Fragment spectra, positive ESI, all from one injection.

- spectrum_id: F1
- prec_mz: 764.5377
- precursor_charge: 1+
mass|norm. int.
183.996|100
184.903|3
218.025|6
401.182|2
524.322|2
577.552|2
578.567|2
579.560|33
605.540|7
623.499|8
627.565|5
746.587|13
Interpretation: Best ion formula, uncertain: C40H79NO10P+. RT 1868 s.

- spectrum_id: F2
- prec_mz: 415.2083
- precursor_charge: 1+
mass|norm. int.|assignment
91.062|3|
119.049|100|C8H7O+
126.991|7|
133.007|5|
151.011|2|
171.097|3|
247.044|3|
270.257|5|
277.064|7|
279.093|4|
295.077|29|
359.101|3|
397.263|4|
Interpretation: Best ion formula, uncertain: C24H31O6+. This scan alone may not settle the call. RT 1876 s.
Structure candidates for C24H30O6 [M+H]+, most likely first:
  0.11 CCc1ccc(C2OC3COC(c4ccc(CC)cc4)OC3C(C(O)CO)O2)cc1
  0.06 Dimethyldibenzylidene sorbitol, Cc1ccc(C2OC3COC(c4ccc(C)c(C)c4)OC3C(C(O)CO)O2)cc1C
  0.83 not listed

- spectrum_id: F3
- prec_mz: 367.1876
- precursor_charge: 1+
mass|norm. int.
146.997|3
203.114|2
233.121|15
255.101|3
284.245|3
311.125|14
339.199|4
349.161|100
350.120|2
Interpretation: Composition C23H27O4+; not identified further. This scan alone may not settle the call. Some main peaks are unassigned, so the spectrum may be mixed. RT 1877 s.

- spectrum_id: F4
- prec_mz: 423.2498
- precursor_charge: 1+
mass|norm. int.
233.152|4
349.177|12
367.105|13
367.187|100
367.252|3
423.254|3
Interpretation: Mass differences fit C4H8 to 367.187. Formula candidates: C27H35O4+ 0.73. Under C27H35O4+: main product ions: 367.187 C23H27O4+, 349.177 C23H25O3+. RT 1877 s.

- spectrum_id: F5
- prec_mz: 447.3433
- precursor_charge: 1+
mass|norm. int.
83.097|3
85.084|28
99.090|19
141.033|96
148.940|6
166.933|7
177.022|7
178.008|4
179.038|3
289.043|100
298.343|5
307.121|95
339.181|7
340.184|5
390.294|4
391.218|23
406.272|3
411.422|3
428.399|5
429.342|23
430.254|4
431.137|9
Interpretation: Best ion formula, uncertain: C28H47O4+. Some main peaks are unassigned, so the spectrum may be mixed. RT 1885 s.

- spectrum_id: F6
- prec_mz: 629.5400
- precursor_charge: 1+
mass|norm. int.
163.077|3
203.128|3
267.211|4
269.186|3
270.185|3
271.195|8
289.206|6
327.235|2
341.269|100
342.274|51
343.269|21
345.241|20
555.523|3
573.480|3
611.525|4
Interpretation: Formula candidates: C36H73N2O6+ 0.27. RT 1888 s.

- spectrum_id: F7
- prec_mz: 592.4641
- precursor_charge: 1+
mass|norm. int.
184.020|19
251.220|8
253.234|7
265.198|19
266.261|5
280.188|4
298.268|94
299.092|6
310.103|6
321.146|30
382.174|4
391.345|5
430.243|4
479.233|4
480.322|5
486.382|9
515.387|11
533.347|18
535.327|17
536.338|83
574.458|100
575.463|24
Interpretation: Composition C32H67NO6P+; not identified further. This scan alone may not settle the call. RT 1895 s.

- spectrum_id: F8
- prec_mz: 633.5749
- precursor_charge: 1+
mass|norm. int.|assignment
93.069|8|C7H9+
95.085|100|C7H11+
96.088|5|
97.100|58|C7H13+
107.085|10|C8H11+
109.100|75|C8H13+
111.116|30|C8H15+
113.095|5|C7H13O+
121.100|26|C9H13+
123.116|43|C9H15+
125.131|6|C9H17+
135.116|29|C10H15+
137.131|17|C10H17+
149.131|16|C11H17+
151.147|8|C11H19+
163.147|6|C12H19+
179.178|4|C13H23+
193.193|4|C14H25+
267.266|9|C18H35O+
275.272|12|C20H35+
293.282|25|C20H37O+
633.575|97|C41H77O4+ precursor
Interpretation: Best ion formula, uncertain: C41H77O4+. RT 1898 s.

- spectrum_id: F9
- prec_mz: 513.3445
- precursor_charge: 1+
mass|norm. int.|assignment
270.277|2|
345.158|2|
401.220|22|C24H34O3P+
457.283|100|C28H42O3P+
513.345|17|C32H50O3P+ precursor
Interpretation: Best ion formula, uncertain: C32H50O3P+. RT 1901 s.
Structure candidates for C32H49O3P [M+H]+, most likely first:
  0.12 CC(C)COp1oc2c(C(C)(C)C)cc(C(C)(C)C)cc2c2cc(C(C)(C)C)cc(C(C)(C)C)c2o1
  0.08 CCCCOp1oc2c(C(C)(C)C)cc(C(C)(C)C)cc2c2cc(C(C)(C)C)cc(C(C)(C)C)c2o1 (in silico)
  0.04 CC(C)COp1oc2c(CC(C)C)cc(CC(C)C)cc2c2cc(CC(C)C)cc(CC(C)C)c2o1
  0.76 not listed

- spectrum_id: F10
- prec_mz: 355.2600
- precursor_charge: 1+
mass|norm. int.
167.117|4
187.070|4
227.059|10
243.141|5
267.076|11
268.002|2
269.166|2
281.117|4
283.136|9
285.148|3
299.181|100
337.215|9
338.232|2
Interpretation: Best ion formula, uncertain: C24H35O2+. This scan alone may not settle the call. Some main peaks are unassigned, so the spectrum may be mixed. RT 1902 s.

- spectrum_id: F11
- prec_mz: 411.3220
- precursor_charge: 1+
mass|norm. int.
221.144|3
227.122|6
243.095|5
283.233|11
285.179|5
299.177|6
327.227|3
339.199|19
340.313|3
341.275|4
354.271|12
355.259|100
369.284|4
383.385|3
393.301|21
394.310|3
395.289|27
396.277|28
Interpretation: Best ion formula, uncertain: C28H43O2+. This scan alone may not settle the call. Some main peaks are unassigned, so the spectrum may be mixed. RT 1905 s.

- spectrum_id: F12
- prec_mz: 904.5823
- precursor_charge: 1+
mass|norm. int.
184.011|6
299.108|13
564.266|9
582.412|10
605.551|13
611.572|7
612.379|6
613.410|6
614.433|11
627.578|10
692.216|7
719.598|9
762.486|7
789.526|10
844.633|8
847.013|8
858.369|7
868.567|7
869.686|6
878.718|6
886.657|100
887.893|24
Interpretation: Best ion formula, uncertain: C47H87NO13P+. Some main peaks are unassigned, so the spectrum may be mixed. RT 1907 s.

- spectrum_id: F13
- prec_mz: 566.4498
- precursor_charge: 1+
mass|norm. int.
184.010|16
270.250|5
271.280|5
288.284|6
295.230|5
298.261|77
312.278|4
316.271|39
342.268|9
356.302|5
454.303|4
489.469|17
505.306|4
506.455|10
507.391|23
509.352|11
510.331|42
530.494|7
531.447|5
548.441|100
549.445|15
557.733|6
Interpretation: Composition C30H65NO6P+; not identified further. This scan alone may not settle the call. RT 1914 s.

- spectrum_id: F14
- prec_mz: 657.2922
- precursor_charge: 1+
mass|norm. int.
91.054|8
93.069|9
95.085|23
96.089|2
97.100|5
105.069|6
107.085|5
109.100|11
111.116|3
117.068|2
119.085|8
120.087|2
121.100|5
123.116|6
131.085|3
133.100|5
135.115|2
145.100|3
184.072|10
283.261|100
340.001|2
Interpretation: Formula candidates: C28H49O17+ 0.73. The first would be C28H48O17 as [M+H]+. Under C28H49O17+: fragments: 283.261 C18H35O2+, 133.100 C10H13+, 123.116 C9H15+, 121.100 C9H13+, 119.085 C9H11+, 109.100 C8H13+, 107.085 C8H11+, 105.069 C8H9+, 97.100 C7H13+, 95.085 C7H11+, 93.069 C7H9+, 91.054 C7H7+. RT 1916 s.

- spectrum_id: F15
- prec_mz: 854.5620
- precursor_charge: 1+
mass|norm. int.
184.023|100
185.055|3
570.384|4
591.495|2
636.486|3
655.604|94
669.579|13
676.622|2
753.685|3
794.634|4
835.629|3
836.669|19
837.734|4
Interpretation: Best ion formula, uncertain: C50H81NO8P+. This scan alone may not settle the call. RT 1918 s.

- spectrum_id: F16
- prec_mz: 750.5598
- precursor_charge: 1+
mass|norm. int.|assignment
184.023|15|C7H6NO5+
364.240|2|
478.349|11|
496.370|100|C25H55NO6P+
691.463|3|
732.540|6|
733.433|2|
Interpretation: Tentatively the lipid PC 32:0;O (C40H80NO9P, [M+H]+). This scan alone may not settle the call. RT 1919 s.

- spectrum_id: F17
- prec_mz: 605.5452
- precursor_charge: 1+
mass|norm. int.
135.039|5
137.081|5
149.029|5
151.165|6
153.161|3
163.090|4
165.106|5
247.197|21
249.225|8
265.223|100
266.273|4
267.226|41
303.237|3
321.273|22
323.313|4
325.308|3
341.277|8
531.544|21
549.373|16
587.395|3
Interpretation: Composition C39H73O4+; not identified further. This scan alone may not settle the call. RT 1921 s.

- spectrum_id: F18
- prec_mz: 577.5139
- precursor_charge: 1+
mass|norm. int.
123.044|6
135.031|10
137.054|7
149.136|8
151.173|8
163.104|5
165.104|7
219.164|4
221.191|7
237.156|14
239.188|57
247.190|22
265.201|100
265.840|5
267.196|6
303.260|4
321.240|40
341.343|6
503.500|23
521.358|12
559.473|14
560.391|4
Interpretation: Best ion formula, uncertain: C37H69O4+. RT 1922 s.

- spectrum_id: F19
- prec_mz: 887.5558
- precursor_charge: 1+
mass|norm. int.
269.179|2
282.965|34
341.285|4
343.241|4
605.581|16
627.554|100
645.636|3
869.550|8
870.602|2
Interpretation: Likely formula C45H85O13P ([M+Na]+, ion C45H85NaO13P+). This scan alone may not settle the call. RT 1923 s.

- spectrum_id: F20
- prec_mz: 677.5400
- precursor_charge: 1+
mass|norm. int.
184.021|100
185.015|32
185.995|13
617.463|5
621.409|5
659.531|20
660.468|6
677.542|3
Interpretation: Best ion formula, uncertain: C43H74NaO4+. This ion alone may not settle the call. Some main peaks are unassigned, so the spectrum may be mixed. RT 1928 s.

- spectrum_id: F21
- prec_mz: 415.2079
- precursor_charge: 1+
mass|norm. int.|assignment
91.045|3|
119.049|100|C8H7O+
126.978|7|
133.023|5|
247.025|3|
277.081|8|
279.101|4|
295.085|29|
397.245|4|
Interpretation: Best ion formula, uncertain: C24H31O6+. This ion alone may not settle the call. RT 1939 s.

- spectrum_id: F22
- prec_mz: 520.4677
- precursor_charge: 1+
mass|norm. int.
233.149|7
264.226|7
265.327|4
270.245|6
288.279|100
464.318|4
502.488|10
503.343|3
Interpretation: Formula candidates: C33H62NO3+ 0.38. RT 1941 s.

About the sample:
Source: Homo sapiens
Acquired on: LTQ Orbitrap Velos
Preparation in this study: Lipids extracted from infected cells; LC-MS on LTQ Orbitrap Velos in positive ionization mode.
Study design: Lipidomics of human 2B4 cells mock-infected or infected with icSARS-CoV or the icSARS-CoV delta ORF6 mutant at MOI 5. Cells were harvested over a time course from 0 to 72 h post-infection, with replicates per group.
Strain: 2B4
Treatment: mock infection
Material: cells
Method: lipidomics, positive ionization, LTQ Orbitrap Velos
Dose: MOI 5
Time: 24 h post-infection
Dataset: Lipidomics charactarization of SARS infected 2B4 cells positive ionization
Keywords: proteomics
